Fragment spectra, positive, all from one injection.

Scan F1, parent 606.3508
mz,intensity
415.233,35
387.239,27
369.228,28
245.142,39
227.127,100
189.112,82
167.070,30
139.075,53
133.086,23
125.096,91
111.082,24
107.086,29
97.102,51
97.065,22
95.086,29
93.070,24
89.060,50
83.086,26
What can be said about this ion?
Fragments: 415.233 C21H35O8+, 227.127 C12H19O4+, 189.112 C9H17O4+, 139.075 C8H11O2+, 97.102 C7H13+, 89.060 C4H9O2+. Ion formula probably C29H52NO12+. tR 265 s.

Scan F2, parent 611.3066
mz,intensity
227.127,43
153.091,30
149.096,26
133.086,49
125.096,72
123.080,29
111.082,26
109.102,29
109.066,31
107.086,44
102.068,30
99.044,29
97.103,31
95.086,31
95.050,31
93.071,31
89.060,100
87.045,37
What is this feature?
Ion formula probably C29H48NaO12+. tR 265 s.

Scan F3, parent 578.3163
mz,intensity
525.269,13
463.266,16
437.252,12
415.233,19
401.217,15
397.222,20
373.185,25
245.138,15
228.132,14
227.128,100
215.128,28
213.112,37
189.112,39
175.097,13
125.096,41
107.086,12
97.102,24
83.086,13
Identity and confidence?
Fragments: 227.128 C12H19O4+, 189.112 C9H17O4+. Ion formula probably C27H48NO12+. tR 266 s.

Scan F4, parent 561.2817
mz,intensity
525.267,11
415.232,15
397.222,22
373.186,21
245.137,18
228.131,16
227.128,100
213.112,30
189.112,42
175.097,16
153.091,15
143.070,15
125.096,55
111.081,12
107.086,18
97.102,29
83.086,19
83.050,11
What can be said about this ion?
By mass alone: 107.086 C8H11+, 97.102 C7H13+, 83.086 C6H11+. Formula candidates: C27H46O10P+ (score 0.70, explains 92%); C29H41N2O9+ (score 0.08, explains 92%). tR 266 s.

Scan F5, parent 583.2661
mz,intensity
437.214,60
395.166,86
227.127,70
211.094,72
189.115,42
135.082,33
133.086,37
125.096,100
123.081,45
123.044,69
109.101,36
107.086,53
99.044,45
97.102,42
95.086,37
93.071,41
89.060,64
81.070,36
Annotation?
By mass alone: 107.086 C8H11+, 99.044 C5H7O2+, 89.060 C4H9O2+. tR 268 s.

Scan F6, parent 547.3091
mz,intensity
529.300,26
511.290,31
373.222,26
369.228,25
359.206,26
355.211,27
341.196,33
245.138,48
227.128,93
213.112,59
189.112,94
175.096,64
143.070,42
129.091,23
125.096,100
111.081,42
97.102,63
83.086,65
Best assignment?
Mass differences fit H2O to 529.300, 2 H2O to 511.290. Fragments: 227.128 C12H19O4+, 213.112 C11H17O4+, 189.112 C9H17O4+, 175.096 C8H15O4+, 97.102 C7H13+, 83.086 C6H11+. Ion formula probably C27H47O11+. tR 268 s.

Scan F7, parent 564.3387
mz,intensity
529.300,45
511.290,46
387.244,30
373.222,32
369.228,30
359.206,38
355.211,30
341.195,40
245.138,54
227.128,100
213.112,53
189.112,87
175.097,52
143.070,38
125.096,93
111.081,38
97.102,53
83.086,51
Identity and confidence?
Main product ions: 227.128 C12H19O4+, 189.112 C9H17O4+. Ion formula probably C27H50NO11+. tR 268 s.

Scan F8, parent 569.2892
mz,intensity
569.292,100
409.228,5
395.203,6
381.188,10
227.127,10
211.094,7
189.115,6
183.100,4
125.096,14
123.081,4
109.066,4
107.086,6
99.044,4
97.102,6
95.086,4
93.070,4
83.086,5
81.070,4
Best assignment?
By mass alone: 107.086 C8H11+, 97.102 C7H13+, 83.086 C6H11+. tR 268 s.

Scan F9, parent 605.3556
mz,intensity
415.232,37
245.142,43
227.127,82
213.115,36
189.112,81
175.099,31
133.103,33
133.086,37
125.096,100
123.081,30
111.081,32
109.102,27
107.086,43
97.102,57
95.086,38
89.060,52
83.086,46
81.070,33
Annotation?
Fragment formulas: 227.127 C12H19O4+, 189.112 C9H17O4+, 107.086 C8H11+, 97.102 C7H13+, 89.060 C4H9O2+, 83.086 C6H11+. Likely formula C30H52O12 ([M+H]+, ion C30H53O12+). tR 269 s.

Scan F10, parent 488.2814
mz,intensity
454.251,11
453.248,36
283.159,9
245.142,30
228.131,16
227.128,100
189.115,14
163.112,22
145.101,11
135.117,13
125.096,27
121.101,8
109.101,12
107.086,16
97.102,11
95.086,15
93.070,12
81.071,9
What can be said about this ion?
By mass alone: 163.112 C11H15O+, 107.086 C8H11+, 95.086 C7H11+. tR 270 s.

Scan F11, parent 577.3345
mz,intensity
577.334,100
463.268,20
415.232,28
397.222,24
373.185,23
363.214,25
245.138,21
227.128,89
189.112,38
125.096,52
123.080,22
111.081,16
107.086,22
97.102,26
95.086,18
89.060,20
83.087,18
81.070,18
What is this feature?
By mass alone: 107.086 C8H11+, 97.102 C7H13+, 89.060 C4H9O2+. Formula candidates: C30H50NaO9+ (score 0.23, explains 92%). tR 270 s.

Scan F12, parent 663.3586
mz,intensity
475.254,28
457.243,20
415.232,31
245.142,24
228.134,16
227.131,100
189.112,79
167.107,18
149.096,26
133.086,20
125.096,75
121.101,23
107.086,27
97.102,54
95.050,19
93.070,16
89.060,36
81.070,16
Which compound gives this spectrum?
Main product ions: 415.232 C21H35O8+, 189.112 C9H17O4+, 97.102 C7H13+, 89.060 C4H9O2+. Likely formula C32H54O14 ([M+H]+, ion C32H55O14+). tR 270 s.

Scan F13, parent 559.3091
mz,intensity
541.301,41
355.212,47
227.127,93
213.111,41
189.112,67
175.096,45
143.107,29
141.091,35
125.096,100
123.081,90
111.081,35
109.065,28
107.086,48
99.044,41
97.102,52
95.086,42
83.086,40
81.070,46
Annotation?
Mass differences fit H2O to 541.301. By mass alone: 107.086 C8H11+, 97.102 C7H13+, 81.070 C6H9+. Formula candidates: C28H47O11+ (score 0.47, explains 100%); C26H48NaO11+ (score 0.22, explains 100%); C32H47O6S+ (score 0.13, explains 100%). tR 270 s.

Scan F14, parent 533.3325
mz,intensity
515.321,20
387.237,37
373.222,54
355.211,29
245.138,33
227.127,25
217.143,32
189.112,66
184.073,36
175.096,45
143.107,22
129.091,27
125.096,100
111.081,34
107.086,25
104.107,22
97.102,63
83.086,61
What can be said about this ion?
Mass differences fit H2O to 515.321. By mass alone: 111.081 C7H11O+, 97.102 C7H13+, 83.086 C6H11+. Formula candidates: C28H45N4O6+ (score 0.10, explains 100%). tR 271 s.

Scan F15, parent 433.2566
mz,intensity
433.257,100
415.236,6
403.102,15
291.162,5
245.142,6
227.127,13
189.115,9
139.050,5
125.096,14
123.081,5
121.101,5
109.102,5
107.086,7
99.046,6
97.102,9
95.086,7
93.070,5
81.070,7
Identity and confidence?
Ion formula probably C23H38NaO6+. This ion alone may not settle the call. tR 271 s.

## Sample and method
Listed for the study as a whole: Homo sapiens, environmental samples
Instrument: Orbitrap (Q-Exactive)
Study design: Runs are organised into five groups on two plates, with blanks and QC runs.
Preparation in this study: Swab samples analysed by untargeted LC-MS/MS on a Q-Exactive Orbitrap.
Sample: material: swab
